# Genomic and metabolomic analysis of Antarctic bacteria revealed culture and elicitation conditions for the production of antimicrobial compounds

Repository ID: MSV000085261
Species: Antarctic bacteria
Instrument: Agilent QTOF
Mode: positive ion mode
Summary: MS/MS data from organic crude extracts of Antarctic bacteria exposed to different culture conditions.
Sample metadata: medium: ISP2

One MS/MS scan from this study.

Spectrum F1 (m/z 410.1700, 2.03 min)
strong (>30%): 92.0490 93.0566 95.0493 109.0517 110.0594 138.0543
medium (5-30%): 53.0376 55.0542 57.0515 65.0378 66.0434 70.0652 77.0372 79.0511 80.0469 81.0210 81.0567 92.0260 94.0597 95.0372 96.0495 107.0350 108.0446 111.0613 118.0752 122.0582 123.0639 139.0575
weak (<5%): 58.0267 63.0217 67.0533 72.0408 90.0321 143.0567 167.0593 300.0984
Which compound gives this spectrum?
Low-mass fragments fit 70.0652 C4H8N+, 55.0542 C4H7+. Candidate ion formulas, none certain: C22H24N3O5+ 0.38.
